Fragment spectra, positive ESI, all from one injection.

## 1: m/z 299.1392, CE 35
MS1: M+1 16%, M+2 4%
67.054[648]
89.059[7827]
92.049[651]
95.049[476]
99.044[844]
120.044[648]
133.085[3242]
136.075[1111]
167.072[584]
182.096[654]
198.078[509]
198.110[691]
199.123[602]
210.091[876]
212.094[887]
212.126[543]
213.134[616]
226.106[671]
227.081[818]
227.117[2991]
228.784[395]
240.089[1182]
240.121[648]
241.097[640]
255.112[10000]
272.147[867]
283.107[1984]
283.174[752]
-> Ion C17H19N2O3+, likely [M+H]+ of C17H18N2O3; structure open. This scan alone may not settle the call. Eluted at 1.6 min.
Peak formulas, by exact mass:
  67.054 C5H7+
  92.049 C6H6N+
  95.049 C6H7O+
  99.044 C5H7O2+
  120.044 C7H6NO+
  136.075 C8H10NO+
  182.096 C13H12N+
  199.123 C13H15N2+
  210.091 C14H12NO+ (C3H7NO2 lost)
  227.081 C13H11N2O2+ (C4H8O lost)
  227.117 C14H15N2O+ (C3H4O2 lost)
  240.089 C14H12N2O2+•
  241.097 C14H13N2O2+ (C3H6O lost)
  255.112 C15H15N2O2+ (C2H4O lost)
  283.107 C16H15N2O3+ (CH4 lost)

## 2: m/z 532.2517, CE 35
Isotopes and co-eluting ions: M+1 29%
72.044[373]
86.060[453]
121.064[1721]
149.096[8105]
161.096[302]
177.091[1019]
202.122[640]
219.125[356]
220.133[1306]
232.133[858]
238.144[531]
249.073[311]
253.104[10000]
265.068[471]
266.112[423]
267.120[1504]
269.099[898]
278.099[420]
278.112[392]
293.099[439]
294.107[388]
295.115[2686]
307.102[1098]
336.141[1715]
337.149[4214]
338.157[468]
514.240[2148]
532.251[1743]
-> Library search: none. Formula candidates: C26H39NNaO9+ (score 0.83, explains 100%). The first would be C26H39NO9 as [M+Na]+. Assuming C26H39NNaO9+: fragments: 514.240 C26H37NNaO8+, 338.157 C15H25NNaO6+, 337.149 C14H25O9+, 336.141 C15H23NNaO6+, 295.115 C13H20NaO6+, 293.099 C13H18NaO6+, 278.099 C12H17NNaO5+, 269.099 C11H18NaO6+, 267.120 C12H20NaO5+, 265.068 C11H14NaO6+, 253.104 C11H18NaO5+, 238.144 C13H20NO3+, 232.133 C14H18NO2+, 220.133 C13H18NO2+, 202.122 C13H16NO+, 177.091 C11H13O2+, 149.096 C10H13O+, 121.064 C8H9O+, 86.060 C4H8NO+. Losses from the precursor: H2O to 514.240. Eluted at 1.6 min.

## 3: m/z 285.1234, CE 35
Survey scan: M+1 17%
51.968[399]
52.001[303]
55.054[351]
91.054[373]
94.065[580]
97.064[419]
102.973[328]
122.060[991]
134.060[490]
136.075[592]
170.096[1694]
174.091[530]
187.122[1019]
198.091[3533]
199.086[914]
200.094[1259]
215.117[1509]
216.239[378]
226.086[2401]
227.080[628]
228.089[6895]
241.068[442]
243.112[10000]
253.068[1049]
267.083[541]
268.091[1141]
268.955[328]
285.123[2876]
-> Ion C16H17N2O3+, likely [M+H]+ of C16H16N2O3; structure open. Eluted at 1.6 min.
Peak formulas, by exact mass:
  94.065 C6H8N+
  97.064 C6H9O+
  122.060 C7H8NO+
  134.060 C8H8NO+
  136.075 C8H10NO+
  170.096 C12H12N+
  174.091 C11H12NO+
  187.122 C12H15N2+ (C4H2O3 lost)
  198.091 C13H12NO+ (C3H5NO2 lost)
  199.086 C12H11N2O+ (C4H6O2 lost)
  200.094 C12H12N2O+•
  215.117 C13H15N2O+ (C3H2O2 lost)
  226.086 C14H12NO2+ (C2H5NO lost)
  227.080 C13H11N2O2+ (C3H6O lost)
  228.089 C13H12N2O2+•
  243.112 C14H15N2O2+ (C2H2O lost)
  285.123 precursor

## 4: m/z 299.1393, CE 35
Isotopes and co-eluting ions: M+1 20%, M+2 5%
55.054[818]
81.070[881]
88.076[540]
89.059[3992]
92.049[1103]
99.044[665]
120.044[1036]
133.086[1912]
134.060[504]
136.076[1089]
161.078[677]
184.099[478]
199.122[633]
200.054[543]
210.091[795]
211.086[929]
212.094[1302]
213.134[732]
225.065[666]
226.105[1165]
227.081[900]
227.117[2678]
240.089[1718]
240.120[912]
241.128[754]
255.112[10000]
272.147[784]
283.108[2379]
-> Ion C17H19N2O3+, likely [M+H]+ of C17H18N2O3; structure open. This scan alone may not settle the call. Eluted at 1.5 min.
Peak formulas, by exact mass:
  55.054 C4H7+
  81.070 C6H9+
  88.076 C4H10NO+
  92.049 C6H6N+
  99.044 C5H7O2+
  120.044 C7H6NO+
  134.060 C8H8NO+
  136.076 C8H10NO+
  199.122 C13H15N2+
  210.091 C14H12NO+ (C3H7NO2 lost)
  211.086 C13H11N2O+ (C4H8O2 lost)
  212.094 C13H12N2O+•
  225.065 C13H9N2O2+ (C4H10O lost)
  227.081 C13H11N2O2+ (C4H8O lost)
  227.117 C14H15N2O+ (C3H4O2 lost)
  240.089 C14H12N2O2+•
  255.112 C15H15N2O2+ (C2H4O lost)
  283.108 C16H15N2O3+ (CH4 lost)

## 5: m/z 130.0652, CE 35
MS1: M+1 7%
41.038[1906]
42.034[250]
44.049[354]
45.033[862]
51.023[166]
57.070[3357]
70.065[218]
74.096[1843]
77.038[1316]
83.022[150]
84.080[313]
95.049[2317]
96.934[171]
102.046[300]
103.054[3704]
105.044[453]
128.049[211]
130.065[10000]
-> The ion is C9H8N+. Eluted at 1.6 min.

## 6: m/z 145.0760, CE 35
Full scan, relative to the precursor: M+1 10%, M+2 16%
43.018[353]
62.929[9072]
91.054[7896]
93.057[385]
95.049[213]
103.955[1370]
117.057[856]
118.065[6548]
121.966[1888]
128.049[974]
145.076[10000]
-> Ion C9H9N2+, likely [M+H]+ of C9H8N2; structure open. Eluted at 1.7 min.
Possible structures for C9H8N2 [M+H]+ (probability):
  25% 3-Aminoquinoline, Nc1cnc2ccccc2c1
  6% 5-aminoisoquinoline, Nc1cccc2cnccc12
  69% other
Peak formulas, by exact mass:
  91.054 C7H7+ (C2H2N2 lost)
  118.065 C8H8N+ (HCN lost)
  128.049 C9H6N+ (NH3 lost)
  145.076 precursor

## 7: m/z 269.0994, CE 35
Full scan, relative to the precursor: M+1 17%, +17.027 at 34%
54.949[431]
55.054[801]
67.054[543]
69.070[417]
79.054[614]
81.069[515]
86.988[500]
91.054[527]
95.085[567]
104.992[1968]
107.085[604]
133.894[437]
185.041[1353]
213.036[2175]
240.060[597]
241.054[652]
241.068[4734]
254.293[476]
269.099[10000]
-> Likely 2,4-Diethyl-thioxanthen-9-one, CCc1cc(CC)c2sc3ccccc3c(=O)c2c1 or a close isomer (C17H16OS, [M+H]+). Eluted at 1.6 min.
Possible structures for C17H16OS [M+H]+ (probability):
  41% 2,4-Diethyl-thioxanthen-9-one, CCc1cc(CC)c2sc3ccccc3c(=O)c2c1
  5% 1,2-diethylthioxanthen-9-one, CCc1ccc2sc3ccccc3c(=O)c2c1CC
  3% 2,7-diethylthioxanthen-9-one, CCc1ccc2sc3ccc(CC)cc3c(=O)c2c1
  3% 1,4-diethylthioxanthen-9-one, CCc1ccc(CC)c2c(=O)c3ccccc3sc12
  48% other
Peak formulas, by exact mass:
  55.054 C4H7+
  67.054 C5H7+
  69.070 C5H9+
  79.054 C6H7+
  81.069 C6H9+
  91.054 C7H7+
  95.085 C7H11+
  107.085 C8H11+
  185.041 C12H9S+ (C5H8O lost)
  213.036 C13H9OS+ (C4H8 lost)
  240.060 C15H12OS+•
  241.068 C15H13OS+ (C2H4 lost)
  269.099 precursor

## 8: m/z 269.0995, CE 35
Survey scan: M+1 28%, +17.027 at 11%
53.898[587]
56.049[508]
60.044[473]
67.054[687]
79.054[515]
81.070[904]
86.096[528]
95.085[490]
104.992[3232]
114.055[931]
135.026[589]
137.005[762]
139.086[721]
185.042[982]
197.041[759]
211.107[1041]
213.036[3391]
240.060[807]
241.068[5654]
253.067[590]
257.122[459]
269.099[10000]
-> Likely 2,4-Diethyl-thioxanthen-9-one, CCc1cc(CC)c2sc3ccccc3c(=O)c2c1 or a close isomer (C17H16OS, [M+H]+). Likely class: Benzothiophenes. Eluted at 1.6 min.
Possible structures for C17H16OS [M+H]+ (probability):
  43% 2,4-Diethyl-thioxanthen-9-one, CCc1cc(CC)c2sc3ccccc3c(=O)c2c1
  57% other
Peak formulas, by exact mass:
  67.054 C5H7+
  79.054 C6H7+
  81.070 C6H9+
  95.085 C7H11+
  135.026 C8H7S+
  137.005 C7H5OS+
  185.042 C12H9S+ (C5H8O lost)
  197.041 C13H9S+ (C4H8O lost)
  213.036 C13H9OS+ (C4H8 lost)
  240.060 C15H12OS+•
  241.068 C15H13OS+ (C2H4 lost)
  253.067 C16H13OS+ (CH4 lost)
  269.099 precursor

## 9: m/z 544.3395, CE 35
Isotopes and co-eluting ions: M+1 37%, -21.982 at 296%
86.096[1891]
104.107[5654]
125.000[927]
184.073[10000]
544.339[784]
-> A weak lead: LPC 20:4, C28H50NO7P, [M+H]+. Eluted at 1.5 min.
Peak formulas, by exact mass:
  86.096 C5H12N+
  104.107 C5H14NO+
  125.000 C2H6O4P+
  184.073 C5H15NO4P+
  544.339 precursor

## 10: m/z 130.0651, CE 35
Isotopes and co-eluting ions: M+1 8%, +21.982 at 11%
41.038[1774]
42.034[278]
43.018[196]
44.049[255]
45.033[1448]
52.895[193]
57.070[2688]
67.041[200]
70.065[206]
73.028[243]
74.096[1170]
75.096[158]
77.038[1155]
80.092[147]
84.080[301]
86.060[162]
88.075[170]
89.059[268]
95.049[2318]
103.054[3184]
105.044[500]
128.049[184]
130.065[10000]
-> The ion is C9H8N+. Eluted at 1.5 min.

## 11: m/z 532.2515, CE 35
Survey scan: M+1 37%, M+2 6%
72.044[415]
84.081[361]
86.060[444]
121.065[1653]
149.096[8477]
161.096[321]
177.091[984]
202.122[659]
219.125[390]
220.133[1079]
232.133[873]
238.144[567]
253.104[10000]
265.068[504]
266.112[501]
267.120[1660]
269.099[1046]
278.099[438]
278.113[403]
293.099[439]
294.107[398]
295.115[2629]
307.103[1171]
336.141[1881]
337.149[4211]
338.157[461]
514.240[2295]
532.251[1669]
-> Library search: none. Formula candidates: C26H39NNaO9+ (score 0.85, explains 92%). The first would be C26H39NO9 as [M+Na]+. Assuming C26H39NNaO9+: main product ions: 514.240 C26H37NNaO8+, 338.157 C15H25NNaO6+, 337.149 C14H25O9+, 336.141 C15H23NNaO6+, 295.115 C13H20NaO6+, 293.099 C13H18NaO6+, 278.099 C12H17NNaO5+, 269.099 C11H18NaO6+, 267.120 C12H20NaO5+, 265.068 C11H14NaO6+, 253.104 C11H18NaO5+, 238.144 C13H20NO3+, 232.133 C14H18NO2+, 220.133 C13H18NO2+, 202.122 C13H16NO+, 177.091 C11H13O2+, 149.096 C10H13O+, 121.065 C8H9O+, 86.060 C4H8NO+, 72.044 C3H6NO+. Losses from the precursor: H2O to 514.240. Eluted at 1.5 min.

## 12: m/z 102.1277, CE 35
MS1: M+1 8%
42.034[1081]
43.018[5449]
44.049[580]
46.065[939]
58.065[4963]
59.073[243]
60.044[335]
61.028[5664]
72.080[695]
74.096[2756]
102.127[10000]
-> The ion is C6H16N+. Eluted at 1.6 min.

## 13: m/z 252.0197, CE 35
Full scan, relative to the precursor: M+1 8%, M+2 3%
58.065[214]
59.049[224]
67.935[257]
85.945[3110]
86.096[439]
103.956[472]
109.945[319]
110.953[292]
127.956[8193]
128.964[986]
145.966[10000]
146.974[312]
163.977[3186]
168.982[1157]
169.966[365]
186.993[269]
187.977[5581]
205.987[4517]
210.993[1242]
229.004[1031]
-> Likely inorganic or metal-containing ion. Eluted at 1.6 min.

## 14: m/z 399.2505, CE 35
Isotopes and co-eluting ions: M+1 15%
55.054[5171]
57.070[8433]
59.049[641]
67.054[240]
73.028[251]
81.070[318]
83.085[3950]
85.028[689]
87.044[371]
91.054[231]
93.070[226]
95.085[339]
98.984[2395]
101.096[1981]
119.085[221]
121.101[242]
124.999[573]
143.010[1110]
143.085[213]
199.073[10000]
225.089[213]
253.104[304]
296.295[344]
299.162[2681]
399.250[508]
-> Tentatively Tri(butoxyethyl)phosphate, CCCCOCCOP(=O)(OCCOCCCC)OCCOCCCC (C18H39O7P, [M+H]+). Likely class: Organic phosphoric acids and derivatives. Eluted at 1.6 min.
Possible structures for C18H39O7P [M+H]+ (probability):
  54% Tri(butoxyethyl)phosphate, CCCCOCCOP(=O)(OCCOCCCC)OCCOCCCC
  46% other
Peak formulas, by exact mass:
  55.054 C4H7+
  57.070 C4H9+
  59.049 C3H7O+
  83.085 C6H11+
  85.028 C4H5O2+
  98.984 H4O4P+
  101.096 C6H13O+
  124.999 C2H6O4P+
  143.010 C2H8O5P+
  199.073 C6H16O5P+
  399.250 precursor

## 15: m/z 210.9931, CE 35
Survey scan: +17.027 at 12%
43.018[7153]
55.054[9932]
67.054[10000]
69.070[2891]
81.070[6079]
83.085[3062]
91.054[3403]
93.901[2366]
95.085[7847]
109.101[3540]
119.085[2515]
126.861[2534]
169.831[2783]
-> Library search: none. No formula scored well. Eluted at 1.6 min.

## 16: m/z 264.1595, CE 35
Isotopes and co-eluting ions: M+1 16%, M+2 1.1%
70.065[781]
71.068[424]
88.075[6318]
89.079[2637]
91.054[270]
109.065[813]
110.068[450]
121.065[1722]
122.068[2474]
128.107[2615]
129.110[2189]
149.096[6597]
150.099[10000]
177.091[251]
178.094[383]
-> Ion C15H22NO3+, likely [M+H]+ of C15H21NO3; structure open. Much of the strong signal is not assigned to this ion. Eluted at 1.6 min.

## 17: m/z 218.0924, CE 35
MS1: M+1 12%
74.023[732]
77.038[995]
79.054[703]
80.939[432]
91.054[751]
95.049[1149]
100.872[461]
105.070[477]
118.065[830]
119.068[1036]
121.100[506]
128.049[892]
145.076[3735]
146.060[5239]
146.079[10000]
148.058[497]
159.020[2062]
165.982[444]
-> The ion is C11H12N3O2+. This scan alone may not settle the call. Eluted at 1.6 min.

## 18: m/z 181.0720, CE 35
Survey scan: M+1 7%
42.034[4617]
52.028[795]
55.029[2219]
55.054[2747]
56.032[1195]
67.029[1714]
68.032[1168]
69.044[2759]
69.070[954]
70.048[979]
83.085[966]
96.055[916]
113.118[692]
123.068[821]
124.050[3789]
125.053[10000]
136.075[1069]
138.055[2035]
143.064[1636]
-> Ion C7H9N4O2+, likely [M+H]+ of C7H8N4O2; structure open. Eluted at 1.6 min.
Possible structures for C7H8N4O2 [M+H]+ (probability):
  17% Theophylline, Cn1c(=O)c2[nH]cnc2n(C)c1=O
  6% 1,9-dimethyl-3H-purine-2,6-dione, Cn1c(=O)[nH]c2c(ncn2C)c1=O
  5% Paraxanthine, Cn1c(O)nc2ncn(C)c2c1=O
  3% 5,6-dimethyl-1H-imidazo[4,5-d]pyridazine-4,7-dione, Cn1c(=O)c2nc[nH]c2c(=O)n1C
  69% other
Peak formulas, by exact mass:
  42.034 C2H4N+
  55.029 C2H3N2+
  55.054 C4H7+
  67.029 C3H3N2+
  69.044 C3H5N2+
  69.070 C5H9+
  96.055 C4H6N3+ (C3H3NO2 lost)
  124.050 C5H6N3O+ (C2H3NO lost)

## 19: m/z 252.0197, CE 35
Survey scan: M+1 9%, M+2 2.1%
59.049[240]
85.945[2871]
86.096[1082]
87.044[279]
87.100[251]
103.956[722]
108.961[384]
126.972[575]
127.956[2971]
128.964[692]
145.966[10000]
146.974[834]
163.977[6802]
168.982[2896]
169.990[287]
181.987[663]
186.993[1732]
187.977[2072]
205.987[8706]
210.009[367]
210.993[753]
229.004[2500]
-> Likely inorganic or metal-containing ion. Eluted at 1.7 min.

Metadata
Species: Homo sapiens
Mass spectrometer: Thermo Orbitrap Fusion Lumos Tribrid
Study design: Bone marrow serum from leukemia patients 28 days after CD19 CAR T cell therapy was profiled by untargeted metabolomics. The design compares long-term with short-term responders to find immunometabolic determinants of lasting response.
Material: bone marrow serum
Clinical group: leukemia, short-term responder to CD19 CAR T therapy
Time: day 28 after CAR T infusion
Treatment: CD19 CAR T cell therapy
Method: HILIC positive
Dataset: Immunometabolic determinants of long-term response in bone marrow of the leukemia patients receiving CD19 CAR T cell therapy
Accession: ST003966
